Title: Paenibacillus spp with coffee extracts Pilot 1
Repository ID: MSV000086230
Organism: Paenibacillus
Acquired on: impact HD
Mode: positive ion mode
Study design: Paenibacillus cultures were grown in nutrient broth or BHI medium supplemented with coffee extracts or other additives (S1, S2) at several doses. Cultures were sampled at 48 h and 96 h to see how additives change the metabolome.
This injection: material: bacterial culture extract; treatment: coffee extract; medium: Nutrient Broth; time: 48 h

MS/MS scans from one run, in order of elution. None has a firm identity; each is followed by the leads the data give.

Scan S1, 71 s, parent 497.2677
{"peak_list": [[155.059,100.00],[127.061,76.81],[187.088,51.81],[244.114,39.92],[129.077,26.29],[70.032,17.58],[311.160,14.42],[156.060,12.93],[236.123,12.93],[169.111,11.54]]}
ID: No confident match or formula.

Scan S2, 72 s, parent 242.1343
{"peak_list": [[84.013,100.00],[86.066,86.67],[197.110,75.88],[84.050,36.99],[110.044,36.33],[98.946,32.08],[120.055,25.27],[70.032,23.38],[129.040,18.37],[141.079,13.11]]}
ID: Not annotated.

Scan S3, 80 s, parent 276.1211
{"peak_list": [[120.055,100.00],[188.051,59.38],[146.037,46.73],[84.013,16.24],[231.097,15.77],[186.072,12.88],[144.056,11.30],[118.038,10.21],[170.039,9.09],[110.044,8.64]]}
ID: Unassigned.

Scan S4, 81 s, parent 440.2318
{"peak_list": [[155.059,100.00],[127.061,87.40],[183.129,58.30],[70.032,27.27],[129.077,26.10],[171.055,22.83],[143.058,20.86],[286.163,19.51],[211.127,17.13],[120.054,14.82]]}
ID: Unassigned.

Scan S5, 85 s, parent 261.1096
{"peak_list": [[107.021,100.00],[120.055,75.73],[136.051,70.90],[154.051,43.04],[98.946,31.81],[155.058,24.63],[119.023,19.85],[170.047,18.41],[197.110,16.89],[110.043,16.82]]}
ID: Mass differences fit C3H9NO2 to 170.047.

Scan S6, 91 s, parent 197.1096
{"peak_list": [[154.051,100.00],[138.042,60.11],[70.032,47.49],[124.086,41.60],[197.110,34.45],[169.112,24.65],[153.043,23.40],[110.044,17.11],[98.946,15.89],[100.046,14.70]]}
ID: No confident match or formula.

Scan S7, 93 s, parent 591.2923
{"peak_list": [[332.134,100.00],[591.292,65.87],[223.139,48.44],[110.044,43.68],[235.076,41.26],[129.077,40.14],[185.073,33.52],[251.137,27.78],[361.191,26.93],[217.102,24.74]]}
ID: No annotation.

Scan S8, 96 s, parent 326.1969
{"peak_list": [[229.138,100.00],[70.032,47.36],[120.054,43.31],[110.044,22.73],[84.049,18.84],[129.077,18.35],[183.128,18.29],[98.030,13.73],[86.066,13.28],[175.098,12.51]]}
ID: Unassigned.

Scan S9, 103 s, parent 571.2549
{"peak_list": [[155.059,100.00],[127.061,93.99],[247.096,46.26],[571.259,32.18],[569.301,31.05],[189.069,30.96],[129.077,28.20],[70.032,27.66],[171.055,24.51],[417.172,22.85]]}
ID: No annotation.

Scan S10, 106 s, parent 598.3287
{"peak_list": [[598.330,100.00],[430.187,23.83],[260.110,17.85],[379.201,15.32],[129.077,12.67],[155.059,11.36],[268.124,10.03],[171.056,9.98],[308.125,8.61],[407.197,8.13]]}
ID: Not annotated.

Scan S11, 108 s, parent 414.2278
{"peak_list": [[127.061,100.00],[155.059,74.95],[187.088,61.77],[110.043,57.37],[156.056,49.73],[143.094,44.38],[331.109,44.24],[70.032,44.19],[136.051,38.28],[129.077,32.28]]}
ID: By mass alone: 156.056 C9H6N3+.

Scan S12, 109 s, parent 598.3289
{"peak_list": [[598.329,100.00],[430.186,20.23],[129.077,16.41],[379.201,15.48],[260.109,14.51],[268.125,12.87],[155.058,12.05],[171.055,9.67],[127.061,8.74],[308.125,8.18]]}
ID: Unassigned.

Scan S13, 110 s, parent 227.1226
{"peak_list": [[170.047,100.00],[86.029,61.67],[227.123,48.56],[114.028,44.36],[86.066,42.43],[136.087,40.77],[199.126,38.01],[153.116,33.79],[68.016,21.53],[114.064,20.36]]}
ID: Unknown.

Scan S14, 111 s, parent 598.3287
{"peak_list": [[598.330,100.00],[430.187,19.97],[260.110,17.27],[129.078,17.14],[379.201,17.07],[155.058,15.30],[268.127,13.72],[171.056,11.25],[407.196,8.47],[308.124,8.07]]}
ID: No annotation.

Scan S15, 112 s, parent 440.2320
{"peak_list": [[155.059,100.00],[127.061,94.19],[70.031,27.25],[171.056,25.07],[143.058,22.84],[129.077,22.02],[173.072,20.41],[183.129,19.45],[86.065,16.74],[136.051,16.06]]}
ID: No confident match or formula.

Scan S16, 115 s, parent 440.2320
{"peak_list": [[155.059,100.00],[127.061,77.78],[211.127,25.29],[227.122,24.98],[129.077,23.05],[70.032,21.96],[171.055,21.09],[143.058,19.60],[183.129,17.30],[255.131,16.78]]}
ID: Not annotated.

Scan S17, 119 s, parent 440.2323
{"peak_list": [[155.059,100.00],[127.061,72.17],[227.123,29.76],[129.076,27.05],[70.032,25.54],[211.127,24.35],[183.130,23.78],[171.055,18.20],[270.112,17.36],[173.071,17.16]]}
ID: No annotation.

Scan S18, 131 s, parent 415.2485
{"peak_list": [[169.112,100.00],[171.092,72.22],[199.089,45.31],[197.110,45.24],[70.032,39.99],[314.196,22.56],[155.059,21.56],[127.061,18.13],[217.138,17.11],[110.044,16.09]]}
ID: By mass alone: 171.092 C11H11N2+.

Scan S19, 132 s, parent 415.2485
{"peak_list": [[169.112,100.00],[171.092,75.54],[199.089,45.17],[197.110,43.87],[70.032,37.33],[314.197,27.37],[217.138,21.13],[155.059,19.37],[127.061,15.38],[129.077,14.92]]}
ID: By mass alone: 171.092 C11H11N2+.

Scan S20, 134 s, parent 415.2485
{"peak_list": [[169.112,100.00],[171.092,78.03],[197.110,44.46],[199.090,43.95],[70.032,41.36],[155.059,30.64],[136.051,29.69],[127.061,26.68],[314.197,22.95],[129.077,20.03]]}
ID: By mass alone: 171.092 C11H11N2+.

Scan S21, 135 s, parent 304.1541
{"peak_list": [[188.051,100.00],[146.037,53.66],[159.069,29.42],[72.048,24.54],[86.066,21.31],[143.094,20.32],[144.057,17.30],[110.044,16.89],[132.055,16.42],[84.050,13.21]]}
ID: By mass alone: 132.055 C7H6N3+.

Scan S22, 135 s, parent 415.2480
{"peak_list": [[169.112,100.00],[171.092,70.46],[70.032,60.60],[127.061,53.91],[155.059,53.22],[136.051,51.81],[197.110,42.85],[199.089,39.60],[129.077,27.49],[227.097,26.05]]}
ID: By mass alone: 171.092 C11H11N2+.

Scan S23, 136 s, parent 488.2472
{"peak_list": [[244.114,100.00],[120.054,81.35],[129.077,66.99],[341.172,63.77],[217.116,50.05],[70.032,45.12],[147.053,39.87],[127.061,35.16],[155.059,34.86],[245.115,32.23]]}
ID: No annotation.

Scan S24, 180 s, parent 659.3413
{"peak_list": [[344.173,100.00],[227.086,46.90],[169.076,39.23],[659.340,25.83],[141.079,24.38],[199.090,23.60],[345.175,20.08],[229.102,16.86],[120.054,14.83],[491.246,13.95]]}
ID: Ion formula probably C32H47N6O9+. The call may need more than this one scan.
Structure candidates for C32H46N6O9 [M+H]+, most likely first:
- CC(N)C(=O)N1CCCC1C(=O)NC(Cc1ccccc1)C(=O)N1CCCC1C(=O)NC(CCC(=O)O)C(=O)NC(C(=O)O)C(C)C (in silico) (0.15)
- not listed (0.85)

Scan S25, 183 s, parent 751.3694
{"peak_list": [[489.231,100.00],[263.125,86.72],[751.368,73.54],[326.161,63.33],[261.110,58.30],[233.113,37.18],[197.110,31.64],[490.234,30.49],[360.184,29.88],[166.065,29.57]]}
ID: Ion formula probably C38H51N6O10+. The call may need more than this one scan.
Structure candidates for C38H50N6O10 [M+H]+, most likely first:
- CC(C)C(NC(=O)C1CCCN1C(=O)C(N)Cc1ccc(O)cc1)C(=O)NC(CCC(=O)O)C(=O)N1CCCC1C(=O)NC(Cc1ccccc1)C(=O)O (0.49)
- not listed (0.51)

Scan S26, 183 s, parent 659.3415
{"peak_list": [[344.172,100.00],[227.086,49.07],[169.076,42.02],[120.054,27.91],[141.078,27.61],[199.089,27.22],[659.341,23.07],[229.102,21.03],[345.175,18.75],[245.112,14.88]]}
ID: Ion formula probably C32H47N6O9+. The call may need more than this one scan.
Structure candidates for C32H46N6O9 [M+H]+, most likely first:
- CC(N)C(=O)N1CCCC1C(=O)NC(Cc1ccccc1)C(=O)N1CCCC1C(=O)NC(CCC(=O)O)C(=O)NC(C(=O)O)C(C)C (in silico) (0.15)
- not listed (0.85)

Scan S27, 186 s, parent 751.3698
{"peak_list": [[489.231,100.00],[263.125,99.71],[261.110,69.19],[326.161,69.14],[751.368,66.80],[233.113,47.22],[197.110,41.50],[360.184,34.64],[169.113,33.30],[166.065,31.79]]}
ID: Ion formula probably C38H51N6O10+. The call may need more than this one scan.
Structure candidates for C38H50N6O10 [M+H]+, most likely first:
- CC(C)C(NC(=O)C1CCCN1C(=O)C(N)Cc1ccc(O)cc1)C(=O)NC(CCC(=O)O)C(=O)N1CCCC1C(=O)NC(Cc1ccccc1)C(=O)O (0.42)
- not listed (0.58)

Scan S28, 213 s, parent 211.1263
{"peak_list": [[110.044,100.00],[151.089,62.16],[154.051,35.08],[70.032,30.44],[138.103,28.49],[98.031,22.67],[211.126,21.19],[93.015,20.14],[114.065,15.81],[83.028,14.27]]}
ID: Unknown.

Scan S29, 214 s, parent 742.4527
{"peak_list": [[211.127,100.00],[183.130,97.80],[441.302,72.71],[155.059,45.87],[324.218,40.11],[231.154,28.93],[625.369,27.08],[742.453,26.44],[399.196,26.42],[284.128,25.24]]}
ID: Ion formula probably C38H60N7O8+. The call may need more than this one scan.
Structure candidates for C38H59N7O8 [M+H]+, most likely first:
- CCC(C)C(NC(=O)C(NC(=O)C1CCCN1C(=O)C(Cc1ccccc1)NC(=O)C1CCCN1C(=O)CN)C(C)CC)C(=O)NC(C(=O)O)C(C)C (0.13)
- CCC(C)C(NC(=O)C1CCCN1C(=O)C(Cc1ccccc1)NC(=O)C1CCCN1C(=O)CN)C(=O)NC(CC(C)C)C(=O)NC(C(=O)O)C(C)C (0.07)
- not listed (0.80)

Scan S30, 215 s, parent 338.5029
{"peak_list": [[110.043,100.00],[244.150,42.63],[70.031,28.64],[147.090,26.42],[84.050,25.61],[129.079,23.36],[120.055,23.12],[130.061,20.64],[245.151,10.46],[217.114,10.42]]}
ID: Unknown.

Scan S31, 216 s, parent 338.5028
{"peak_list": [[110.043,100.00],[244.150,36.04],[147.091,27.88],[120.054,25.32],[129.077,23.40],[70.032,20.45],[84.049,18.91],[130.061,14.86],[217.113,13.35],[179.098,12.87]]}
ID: Unknown.

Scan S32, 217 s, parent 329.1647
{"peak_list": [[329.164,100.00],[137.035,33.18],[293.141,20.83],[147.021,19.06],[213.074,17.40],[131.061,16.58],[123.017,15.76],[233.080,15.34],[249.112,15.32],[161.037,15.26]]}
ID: Reads as calcium adduct ion (CaC16H28NO2Na+).

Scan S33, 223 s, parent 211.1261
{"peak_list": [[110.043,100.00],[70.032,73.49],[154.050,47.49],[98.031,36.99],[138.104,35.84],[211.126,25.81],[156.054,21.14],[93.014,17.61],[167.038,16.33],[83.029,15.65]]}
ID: No confident match or formula.

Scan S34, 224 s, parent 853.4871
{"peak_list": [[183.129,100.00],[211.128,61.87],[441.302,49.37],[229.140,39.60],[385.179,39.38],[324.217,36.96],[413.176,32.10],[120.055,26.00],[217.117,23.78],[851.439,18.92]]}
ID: Unknown.
